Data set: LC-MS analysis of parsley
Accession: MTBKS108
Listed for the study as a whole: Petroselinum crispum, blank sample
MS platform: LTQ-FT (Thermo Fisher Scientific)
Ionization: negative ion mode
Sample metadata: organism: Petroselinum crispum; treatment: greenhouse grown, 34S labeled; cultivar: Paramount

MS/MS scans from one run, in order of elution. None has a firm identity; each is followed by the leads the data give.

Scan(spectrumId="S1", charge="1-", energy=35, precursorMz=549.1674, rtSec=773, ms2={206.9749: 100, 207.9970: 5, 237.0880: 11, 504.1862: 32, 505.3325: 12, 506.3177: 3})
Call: Best ion formula, uncertain: C19H33O18-. A better scan would help confirm this. Much of the strong signal is not assigned to this ion.

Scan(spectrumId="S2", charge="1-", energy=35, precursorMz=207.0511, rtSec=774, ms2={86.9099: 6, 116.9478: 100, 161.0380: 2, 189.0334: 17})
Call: Best ion formula, uncertain: C7H11O7-. Much of the strong signal is not assigned to this ion.

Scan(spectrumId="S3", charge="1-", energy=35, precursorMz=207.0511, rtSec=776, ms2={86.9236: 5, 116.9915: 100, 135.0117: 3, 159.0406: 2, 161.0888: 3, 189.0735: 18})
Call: Best ion formula, uncertain: C7H11O7-. Much of the strong signal is not assigned to this ion.

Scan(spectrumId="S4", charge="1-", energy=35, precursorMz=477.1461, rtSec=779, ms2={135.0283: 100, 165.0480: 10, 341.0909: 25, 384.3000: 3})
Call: Formula candidates: C24H24F3N2O3S- (81% of fragment height). If right, neutral C24H25F3N2O3S, [M-H]-.

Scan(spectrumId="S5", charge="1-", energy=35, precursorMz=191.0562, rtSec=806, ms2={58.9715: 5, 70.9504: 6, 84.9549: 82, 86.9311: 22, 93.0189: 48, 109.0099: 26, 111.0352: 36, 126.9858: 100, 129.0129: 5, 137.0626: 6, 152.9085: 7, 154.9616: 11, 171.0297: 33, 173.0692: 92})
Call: Best ion formula, uncertain: C7H11O6-. Much of the strong signal is not assigned to this ion. The spectrum may be mixed.

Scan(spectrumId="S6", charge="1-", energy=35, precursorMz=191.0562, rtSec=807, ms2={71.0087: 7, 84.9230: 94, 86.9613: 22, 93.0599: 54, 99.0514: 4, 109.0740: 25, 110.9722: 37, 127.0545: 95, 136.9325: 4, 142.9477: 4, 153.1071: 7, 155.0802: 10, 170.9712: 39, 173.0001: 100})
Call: Best ion formula, uncertain: C7H11O6-. A better scan would help confirm this. Much of the strong signal is not assigned to this ion. The spectrum may be mixed.

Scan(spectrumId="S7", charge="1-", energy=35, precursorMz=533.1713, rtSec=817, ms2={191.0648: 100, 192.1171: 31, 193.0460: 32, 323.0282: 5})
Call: Formula candidates: C30H27F2N2O3S- (95% of fragment height).

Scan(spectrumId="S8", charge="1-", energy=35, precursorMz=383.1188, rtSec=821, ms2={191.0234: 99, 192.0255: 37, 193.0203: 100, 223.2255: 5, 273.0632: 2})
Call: Best ion formula, uncertain: C14H23O12-. Another ion of the same compound would help confirm this. Much of the strong signal is not assigned to this ion.

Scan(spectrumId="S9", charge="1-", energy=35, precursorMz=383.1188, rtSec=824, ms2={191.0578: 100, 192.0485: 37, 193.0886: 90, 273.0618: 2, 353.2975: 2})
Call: Best ion formula, uncertain: C14H23O12-. Another ion of the same compound would help confirm this.

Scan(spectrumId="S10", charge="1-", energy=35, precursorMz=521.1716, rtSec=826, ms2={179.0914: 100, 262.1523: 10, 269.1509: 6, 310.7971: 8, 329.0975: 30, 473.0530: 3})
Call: Formula candidates: C29H27F2N2O3S- (83% of fragment height). If right, neutral C29H28F2N2O3S, [M-H]-.

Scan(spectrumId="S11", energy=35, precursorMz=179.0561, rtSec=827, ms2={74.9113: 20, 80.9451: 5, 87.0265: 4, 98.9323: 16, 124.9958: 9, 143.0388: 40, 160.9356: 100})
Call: Best ion formula, uncertain: C6H11O6-. Much of the strong signal is not assigned to this ion. The spectrum may be mixed.

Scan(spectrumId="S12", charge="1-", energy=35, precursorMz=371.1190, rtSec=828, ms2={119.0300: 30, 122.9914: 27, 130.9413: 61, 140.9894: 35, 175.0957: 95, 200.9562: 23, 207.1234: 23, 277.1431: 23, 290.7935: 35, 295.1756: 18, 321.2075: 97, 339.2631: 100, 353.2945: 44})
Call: Best ion formula, uncertain: C13H23O12-. Much of the strong signal is not assigned to this ion.

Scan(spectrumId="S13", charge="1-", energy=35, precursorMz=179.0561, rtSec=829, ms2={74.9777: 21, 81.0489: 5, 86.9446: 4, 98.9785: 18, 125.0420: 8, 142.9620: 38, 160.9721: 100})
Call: Best ion formula, uncertain: C6H11O6-. Much of the strong signal is not assigned to this ion.

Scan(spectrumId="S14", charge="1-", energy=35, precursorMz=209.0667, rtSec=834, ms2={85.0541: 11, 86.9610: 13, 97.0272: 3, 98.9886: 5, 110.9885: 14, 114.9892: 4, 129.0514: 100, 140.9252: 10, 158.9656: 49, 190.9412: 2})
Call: Best ion formula, uncertain: C7H13O7-. A better scan would help confirm this. Much of the strong signal is not assigned to this ion. The spectrum may be mixed.

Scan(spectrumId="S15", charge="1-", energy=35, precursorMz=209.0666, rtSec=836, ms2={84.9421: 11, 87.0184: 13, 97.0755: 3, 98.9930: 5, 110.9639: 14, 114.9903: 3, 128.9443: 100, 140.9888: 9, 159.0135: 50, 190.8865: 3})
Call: Best ion formula, uncertain: C7H13O7-. A better scan would help confirm this. Much of the strong signal is not assigned to this ion.

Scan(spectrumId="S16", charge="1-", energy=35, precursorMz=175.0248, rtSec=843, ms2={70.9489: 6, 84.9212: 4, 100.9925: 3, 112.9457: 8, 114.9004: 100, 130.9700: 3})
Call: Best ion formula, uncertain: C6H7O6-. A better scan would help confirm this. Much of the strong signal is not assigned to this ion.

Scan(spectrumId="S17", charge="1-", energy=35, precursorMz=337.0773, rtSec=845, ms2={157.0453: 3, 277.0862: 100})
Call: Best ion formula, uncertain: C12H17O11-. A better scan would help confirm this. Much of the strong signal is not assigned to this ion.

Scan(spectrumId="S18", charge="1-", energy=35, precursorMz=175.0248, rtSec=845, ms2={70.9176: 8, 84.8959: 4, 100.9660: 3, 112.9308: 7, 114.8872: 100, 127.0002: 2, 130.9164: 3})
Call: Best ion formula, uncertain: C6H7O6-. A better scan would help confirm this. Much of the strong signal is not assigned to this ion.

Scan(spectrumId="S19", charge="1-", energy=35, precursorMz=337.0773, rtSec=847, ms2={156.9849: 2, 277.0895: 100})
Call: Best ion formula, uncertain: C12H17O11-. A better scan would help confirm this. Much of the strong signal is not assigned to this ion.

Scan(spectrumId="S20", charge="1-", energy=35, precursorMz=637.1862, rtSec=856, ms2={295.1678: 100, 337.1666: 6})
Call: Formula candidates: C21H38N2O18P- (93% of fragment height).

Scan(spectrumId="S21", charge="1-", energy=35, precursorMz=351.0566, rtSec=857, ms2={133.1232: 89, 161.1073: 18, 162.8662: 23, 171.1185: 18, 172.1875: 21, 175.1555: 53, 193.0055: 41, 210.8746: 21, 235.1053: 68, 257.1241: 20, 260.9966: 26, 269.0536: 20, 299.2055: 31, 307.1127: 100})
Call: No annotation.

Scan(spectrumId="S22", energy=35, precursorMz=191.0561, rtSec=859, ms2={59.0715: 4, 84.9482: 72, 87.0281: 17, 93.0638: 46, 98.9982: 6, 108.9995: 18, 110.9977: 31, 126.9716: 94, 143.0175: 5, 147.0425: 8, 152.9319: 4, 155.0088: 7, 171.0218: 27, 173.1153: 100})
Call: Best ion formula, uncertain: C7H11O6-. A better scan would help confirm this. Much of the strong signal is not assigned to this ion.

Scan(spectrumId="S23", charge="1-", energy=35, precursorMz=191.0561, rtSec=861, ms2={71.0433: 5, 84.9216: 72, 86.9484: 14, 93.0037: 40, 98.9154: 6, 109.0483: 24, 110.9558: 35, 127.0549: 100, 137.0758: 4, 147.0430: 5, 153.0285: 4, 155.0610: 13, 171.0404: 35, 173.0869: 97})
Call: Best ion formula, uncertain: C7H11O6-. A better scan would help confirm this. Much of the strong signal is not assigned to this ion.

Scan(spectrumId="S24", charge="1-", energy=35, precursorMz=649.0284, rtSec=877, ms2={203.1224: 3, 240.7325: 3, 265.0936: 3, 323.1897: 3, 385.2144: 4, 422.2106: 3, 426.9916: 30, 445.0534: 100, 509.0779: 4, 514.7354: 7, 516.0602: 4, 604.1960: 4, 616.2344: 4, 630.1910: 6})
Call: Formula candidates: C19H22O23P- (44% of fragment height).

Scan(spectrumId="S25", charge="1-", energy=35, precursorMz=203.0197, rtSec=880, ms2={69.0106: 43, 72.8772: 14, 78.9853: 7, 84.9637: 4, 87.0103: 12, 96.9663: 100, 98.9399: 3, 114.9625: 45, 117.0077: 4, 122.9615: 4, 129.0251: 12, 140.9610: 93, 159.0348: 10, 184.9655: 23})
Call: Likely inorganic or metal-containing ion. (p = 0.65)

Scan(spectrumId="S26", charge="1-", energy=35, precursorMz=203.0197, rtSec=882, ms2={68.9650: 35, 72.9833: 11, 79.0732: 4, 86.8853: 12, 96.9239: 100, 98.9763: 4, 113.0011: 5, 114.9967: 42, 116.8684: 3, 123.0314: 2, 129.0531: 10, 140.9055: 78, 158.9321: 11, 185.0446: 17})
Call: Likely inorganic or metal-containing ion. (p = 0.65)

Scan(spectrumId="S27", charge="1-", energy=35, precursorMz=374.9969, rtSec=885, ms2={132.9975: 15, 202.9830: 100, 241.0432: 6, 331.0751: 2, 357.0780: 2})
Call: Likely inorganic or metal-containing ion. A better scan would help confirm this. (p = 0.78)

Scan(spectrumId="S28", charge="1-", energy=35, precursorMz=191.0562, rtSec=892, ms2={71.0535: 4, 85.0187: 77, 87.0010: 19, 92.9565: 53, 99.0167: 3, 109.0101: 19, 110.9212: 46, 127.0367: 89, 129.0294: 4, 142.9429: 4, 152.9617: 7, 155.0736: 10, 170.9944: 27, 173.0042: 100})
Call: Best ion formula, uncertain: C7H11O6-. Much of the strong signal is not assigned to this ion.

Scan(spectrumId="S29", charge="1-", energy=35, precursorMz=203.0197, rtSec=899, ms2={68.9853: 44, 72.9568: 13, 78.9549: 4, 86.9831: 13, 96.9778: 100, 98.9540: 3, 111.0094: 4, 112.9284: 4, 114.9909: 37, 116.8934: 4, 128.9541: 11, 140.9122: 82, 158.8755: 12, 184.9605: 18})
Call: Likely inorganic or metal-containing ion. (p = 0.65)
